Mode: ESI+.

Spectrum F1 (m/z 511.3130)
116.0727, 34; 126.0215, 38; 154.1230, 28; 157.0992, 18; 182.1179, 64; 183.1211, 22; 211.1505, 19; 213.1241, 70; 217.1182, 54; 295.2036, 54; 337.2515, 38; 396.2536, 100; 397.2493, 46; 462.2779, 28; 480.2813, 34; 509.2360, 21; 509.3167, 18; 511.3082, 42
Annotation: C25H43N4O7+; most likely C25H42N4O7 as [M+H]+. No structure assigned. A better scan would help confirm this. Estimated probability 0.87. RT = 4.1 min.
Peaks:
- m/z 154.1230 C9H16NO+
- m/z 182.1179 C10H16NO2+
- m/z 213.1241 C10H17N2O3+
- m/z 217.1182 C9H17N2O4+
- m/z 295.2036 C16H27N2O3+
- m/z 337.2515 C19H33N2O3+
- m/z 397.2493 C24H33N2O3+
- m/z 511.3082 C25H43N4O7+ (precursor)

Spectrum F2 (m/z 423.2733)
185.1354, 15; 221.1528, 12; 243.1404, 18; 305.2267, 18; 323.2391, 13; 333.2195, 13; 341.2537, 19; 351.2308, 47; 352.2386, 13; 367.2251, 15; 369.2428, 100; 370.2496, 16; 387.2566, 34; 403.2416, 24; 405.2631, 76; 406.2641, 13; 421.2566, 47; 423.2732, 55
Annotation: Composition C24H39O6+; not identified further. A better scan would help confirm this. RT = 4.1 min

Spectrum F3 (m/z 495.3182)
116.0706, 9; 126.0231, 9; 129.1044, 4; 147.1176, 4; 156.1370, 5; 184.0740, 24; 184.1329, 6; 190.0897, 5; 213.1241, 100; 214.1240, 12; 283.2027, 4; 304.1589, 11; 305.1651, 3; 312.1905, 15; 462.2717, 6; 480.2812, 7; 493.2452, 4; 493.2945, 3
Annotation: Tentative composition C25H43N4O6+. Estimated probability 0.67. RT = 4.1 min.
Peaks:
- m/z 116.0706 C5H10NO2+
- m/z 184.1329 C10H18NO2+
- m/z 213.1241 C10H17N2O3+
- m/z 214.1240 C14H16NO+
- m/z 283.2027 C15H27N2O3+

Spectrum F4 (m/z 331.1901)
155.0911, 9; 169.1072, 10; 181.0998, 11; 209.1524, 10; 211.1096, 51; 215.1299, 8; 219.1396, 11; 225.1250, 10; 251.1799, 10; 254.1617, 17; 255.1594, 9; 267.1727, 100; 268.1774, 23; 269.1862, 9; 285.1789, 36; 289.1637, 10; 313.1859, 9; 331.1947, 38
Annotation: Tentative composition C20H27O4+. RT = 4.1 min

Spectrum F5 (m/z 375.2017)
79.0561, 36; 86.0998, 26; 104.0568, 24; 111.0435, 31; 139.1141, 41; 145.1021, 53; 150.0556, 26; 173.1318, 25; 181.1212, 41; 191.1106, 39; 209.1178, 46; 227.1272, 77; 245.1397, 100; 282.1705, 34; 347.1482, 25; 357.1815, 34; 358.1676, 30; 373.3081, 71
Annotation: Tentative composition C18H31O8+. Some main peaks are unassigned, so the spectrum may be mixed. RT = 4.1 min

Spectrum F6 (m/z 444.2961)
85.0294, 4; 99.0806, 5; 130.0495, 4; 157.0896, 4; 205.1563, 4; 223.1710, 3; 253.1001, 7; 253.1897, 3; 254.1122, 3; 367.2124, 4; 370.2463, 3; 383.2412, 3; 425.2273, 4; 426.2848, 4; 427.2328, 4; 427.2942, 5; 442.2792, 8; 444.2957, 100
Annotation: Tentative composition C23H42NO7+. RT = 4.1 min

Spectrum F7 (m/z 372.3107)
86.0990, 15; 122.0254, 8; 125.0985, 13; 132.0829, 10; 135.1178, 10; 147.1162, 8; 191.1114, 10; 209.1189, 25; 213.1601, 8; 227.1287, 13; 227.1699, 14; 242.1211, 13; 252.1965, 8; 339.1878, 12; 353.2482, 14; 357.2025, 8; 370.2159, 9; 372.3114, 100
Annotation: Low-mass fragments fit 135.1178 C10H15+. Formula: undetermined. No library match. RT = 4.2 min

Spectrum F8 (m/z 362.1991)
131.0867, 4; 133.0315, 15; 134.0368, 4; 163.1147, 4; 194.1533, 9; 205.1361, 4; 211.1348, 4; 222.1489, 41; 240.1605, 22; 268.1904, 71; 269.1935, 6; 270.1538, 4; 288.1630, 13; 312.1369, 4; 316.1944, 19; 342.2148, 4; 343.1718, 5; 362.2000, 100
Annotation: Mass differences fit CH2O2 to 316.1944. Low-mass fragments fit 131.0867 C10H11+. Candidate ion formulas, none certain: C17H32NO5S+ 0.34. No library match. RT = 4.2 min

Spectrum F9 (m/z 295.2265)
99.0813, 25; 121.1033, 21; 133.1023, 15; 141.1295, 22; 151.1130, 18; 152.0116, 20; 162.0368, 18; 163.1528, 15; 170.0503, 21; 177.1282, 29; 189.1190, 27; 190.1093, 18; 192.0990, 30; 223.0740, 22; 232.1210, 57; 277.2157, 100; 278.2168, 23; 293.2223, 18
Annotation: Composition C18H31O3+; not identified further. Some main peaks are unassigned, so the spectrum may be mixed. RT = 4.2 min

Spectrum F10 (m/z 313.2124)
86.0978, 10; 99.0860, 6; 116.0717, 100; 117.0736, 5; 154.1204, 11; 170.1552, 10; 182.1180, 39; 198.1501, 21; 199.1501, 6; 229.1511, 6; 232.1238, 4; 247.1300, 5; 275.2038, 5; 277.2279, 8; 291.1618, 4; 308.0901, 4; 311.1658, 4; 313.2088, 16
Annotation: C16H29N2O4+; most likely C16H28N2O4 as [M+H]+. No structure assigned. Estimated probability 0.83. RT = 4.2 min.
Possible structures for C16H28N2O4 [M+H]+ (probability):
- CCC(C)C(=O)NC(C(=O)N1CCCC1C(=O)O)C(C)CC (in silico), p=0.09
- CCC(C)C(=O)NC(CC(C)C)C(=O)N1CCCC1C(=O)O (in silico), p=0.04
- not listed, p=0.87
Peaks:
- m/z 116.0717 C5H10NO2+
- m/z 170.1552 C10H20NO+
- m/z 182.1180 C10H16NO2+
- m/z 198.1501 C11H20NO2+

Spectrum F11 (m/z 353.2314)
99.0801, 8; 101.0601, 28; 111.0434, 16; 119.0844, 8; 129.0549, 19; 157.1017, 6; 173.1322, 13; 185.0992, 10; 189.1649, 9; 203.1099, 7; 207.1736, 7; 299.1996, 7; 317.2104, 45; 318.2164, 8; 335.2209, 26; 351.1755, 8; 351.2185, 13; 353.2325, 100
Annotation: Composition C20H33O5+; not identified further. A better scan would help confirm this. RT = 4.2 min

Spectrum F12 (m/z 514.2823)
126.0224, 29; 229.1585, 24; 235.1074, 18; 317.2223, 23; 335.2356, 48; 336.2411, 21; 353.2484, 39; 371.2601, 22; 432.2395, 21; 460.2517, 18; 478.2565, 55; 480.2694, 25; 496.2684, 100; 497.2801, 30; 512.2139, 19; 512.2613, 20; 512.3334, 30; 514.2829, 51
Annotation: Tentative composition C26H44NO7S+. RT = 4.2 min

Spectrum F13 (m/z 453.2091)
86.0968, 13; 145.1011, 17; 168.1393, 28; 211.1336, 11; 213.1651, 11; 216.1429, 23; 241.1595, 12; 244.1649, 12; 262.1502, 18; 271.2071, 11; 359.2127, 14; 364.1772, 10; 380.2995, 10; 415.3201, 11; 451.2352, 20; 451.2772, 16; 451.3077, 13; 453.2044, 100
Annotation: Low-mass fragments fit 168.1393 C10H18NO+, 145.1011 C11H13+, 86.0968 C5H12N+. Often a marker: 86.0968 (leucine or isoleucine immonium); isomers are possible. Formula: undetermined. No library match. RT = 4.2 min

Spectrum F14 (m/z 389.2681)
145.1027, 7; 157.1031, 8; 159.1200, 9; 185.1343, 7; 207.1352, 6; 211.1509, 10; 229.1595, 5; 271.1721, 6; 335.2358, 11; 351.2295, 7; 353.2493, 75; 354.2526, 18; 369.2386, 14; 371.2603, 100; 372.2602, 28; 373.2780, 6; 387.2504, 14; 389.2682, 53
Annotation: Composition C24H37O4+; not identified further. A better scan would help confirm this. Estimated probability 0.98. RT = 4.3 min.
Possible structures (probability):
- 3,12-Diketocholanic acid, CC(CCC(=O)O)C1CCC2C3CCC4CC(=O)CCC4(C)C3CC(=O)C12C as [M+H]+, p=0.18
- CC(CCC(=O)O)C1CCC2C3C(O)C(O)C4CC(O)CCC4(C)C3CC(O)C12C as [M+H-2H2O]+, p=0.04
- 3beta,7alpha,12alpha-Trihydroxychol-5-en-24-oic Acid, CC(CCC(=O)O)C1CCC2C3C(O)C=C4CC(O)CCC4(C)C3CC(O)C12C as [M+H-H2O]+, p=0.03
- not listed, p=0.75
Peaks:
- m/z 229.1595 C16H21O+
- m/z 353.2493 C24H33O2+ loss of 2 H2O
- m/z 371.2603 C24H35O3+ loss of H2O
- m/z 389.2682 C24H37O4+ (precursor)

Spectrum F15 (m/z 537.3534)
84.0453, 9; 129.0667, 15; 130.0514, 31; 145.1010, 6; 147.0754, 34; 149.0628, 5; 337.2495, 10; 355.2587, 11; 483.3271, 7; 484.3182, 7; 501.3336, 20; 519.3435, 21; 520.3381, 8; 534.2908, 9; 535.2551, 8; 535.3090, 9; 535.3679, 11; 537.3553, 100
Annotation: C29H49N2O7+; most likely C29H48N2O7 as [M+H]+. No structure assigned. RT = 4.3 min

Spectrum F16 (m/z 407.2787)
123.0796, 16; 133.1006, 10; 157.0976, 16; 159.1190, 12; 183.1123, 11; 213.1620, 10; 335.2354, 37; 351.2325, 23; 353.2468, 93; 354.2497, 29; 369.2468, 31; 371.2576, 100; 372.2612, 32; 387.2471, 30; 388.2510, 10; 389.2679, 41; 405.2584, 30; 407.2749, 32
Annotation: Composition C24H39O5+; not identified further. A better scan would help confirm this. RT = 4.3 min

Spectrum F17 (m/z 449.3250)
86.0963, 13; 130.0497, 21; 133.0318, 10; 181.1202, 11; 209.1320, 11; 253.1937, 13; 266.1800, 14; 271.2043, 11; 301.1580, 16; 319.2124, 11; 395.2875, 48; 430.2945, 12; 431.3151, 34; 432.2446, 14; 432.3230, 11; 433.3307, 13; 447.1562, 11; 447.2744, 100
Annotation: Mass differences fit H2O to 431.3151. Low-mass fragments fit 130.0497 C5H8NO3+, 86.0963 C5H12N+. Formula: undetermined. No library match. RT = 4.3 min

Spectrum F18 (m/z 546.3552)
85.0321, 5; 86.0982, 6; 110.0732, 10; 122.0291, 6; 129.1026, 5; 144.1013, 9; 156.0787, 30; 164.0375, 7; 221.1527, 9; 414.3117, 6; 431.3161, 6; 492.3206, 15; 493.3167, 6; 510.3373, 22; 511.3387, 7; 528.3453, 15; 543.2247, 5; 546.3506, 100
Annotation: Mass differences fit H2O to 528.3453, 2 H2O to 510.3373. Formula: undetermined. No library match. RT = 4.4 min

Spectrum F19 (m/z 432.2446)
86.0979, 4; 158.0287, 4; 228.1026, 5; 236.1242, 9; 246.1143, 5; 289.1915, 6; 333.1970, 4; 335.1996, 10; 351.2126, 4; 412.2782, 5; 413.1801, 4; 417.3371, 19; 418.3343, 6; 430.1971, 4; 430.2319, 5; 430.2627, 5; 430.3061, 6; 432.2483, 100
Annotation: Tentative composition C21H35N3NaO5+. Another ion of the same compound would help confirm this. RT = 4.4 min

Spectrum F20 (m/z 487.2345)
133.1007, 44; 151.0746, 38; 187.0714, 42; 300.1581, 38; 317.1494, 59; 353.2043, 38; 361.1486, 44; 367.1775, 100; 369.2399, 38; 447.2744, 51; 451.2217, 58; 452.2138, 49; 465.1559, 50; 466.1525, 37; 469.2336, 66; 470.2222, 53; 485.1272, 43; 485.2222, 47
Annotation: Tentative composition C24H39O8S+. A better scan would help confirm this. RT = 4.4 min

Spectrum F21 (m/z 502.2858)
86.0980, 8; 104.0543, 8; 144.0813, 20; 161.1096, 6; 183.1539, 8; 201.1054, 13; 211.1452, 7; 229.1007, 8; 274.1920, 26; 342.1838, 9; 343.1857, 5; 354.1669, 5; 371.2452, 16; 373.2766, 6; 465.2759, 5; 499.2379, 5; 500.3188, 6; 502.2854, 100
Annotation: Tentative composition C26H40N5O3S+. Estimated probability 0.57. RT = 4.4 min.
Peaks:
- m/z 144.0813 C10H10N+
- m/z 201.1054 C9H17N2OS+
- m/z 211.1452 C11H19N2O2+
- m/z 274.1920 C16H24N3O+
- m/z 342.1838 C19H24N3O3+
- m/z 343.1857 C20H27N2OS+
- m/z 354.1669 C22H26O2S+•
- m/z 371.2452 C21H31N4O2+
- m/z 502.2854 C26H40N5O3S+ (precursor)

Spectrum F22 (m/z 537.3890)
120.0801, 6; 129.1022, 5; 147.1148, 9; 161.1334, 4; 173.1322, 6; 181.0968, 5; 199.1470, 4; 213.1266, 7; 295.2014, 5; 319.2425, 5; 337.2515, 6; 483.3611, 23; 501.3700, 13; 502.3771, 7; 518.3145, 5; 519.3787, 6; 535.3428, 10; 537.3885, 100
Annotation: Composition C30H53N2O6+; not identified further. RT = 4.4 min

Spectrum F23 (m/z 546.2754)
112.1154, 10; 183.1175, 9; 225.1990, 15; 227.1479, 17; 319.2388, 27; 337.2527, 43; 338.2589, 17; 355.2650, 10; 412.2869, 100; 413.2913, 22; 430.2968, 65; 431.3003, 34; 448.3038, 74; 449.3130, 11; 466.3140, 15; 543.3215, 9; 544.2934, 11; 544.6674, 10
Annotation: Tentative composition C26H44NO9S+. A better scan would help confirm this. RT = 4.4 min

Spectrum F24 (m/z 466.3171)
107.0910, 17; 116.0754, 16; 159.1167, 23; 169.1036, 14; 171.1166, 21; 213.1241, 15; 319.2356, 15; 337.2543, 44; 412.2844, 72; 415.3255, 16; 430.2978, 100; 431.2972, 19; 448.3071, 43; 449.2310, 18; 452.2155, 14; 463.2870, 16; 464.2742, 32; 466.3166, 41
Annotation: Tentatively glycocholic acid, CC(CCC(=O)NCC(=O)O)C1CCC2C3C(O)CC4CC(O)CCC4(C)C3CC(O)C12C or a related isomer (C26H43NO6, [M+H]+). Estimated probability 0.58. RT = 4.4 min.
Peaks:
- m/z 159.1167 C12H15+
- m/z 171.1166 C13H15+
- m/z 337.2543 C24H33O+
- m/z 412.2844 C26H38NO3+ loss of 3 H2O
- m/z 430.2978 C26H40NO4+ loss of 2 H2O
- m/z 448.3071 C26H42NO5+ loss of H2O
- m/z 466.3166 C26H44NO6+ (precursor)

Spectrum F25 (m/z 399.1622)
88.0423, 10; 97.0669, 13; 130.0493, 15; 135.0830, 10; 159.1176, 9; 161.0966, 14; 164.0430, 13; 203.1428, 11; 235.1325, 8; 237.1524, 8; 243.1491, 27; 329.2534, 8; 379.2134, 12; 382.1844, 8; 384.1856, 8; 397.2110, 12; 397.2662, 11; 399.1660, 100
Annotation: Low-mass fragments fit 159.1176 C12H15+. Formula: undetermined. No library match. RT = 4.4 min

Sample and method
Organism: Mus musculus
MS platform: maXis
Preparation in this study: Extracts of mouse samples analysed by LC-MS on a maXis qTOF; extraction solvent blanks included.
Run details: model: MUP-uPA; genotype: wild type
Title: Steatohepatitis progresses to cancer via immunosuppression of HCC
Keywords: HCC, NAFLD, NASH
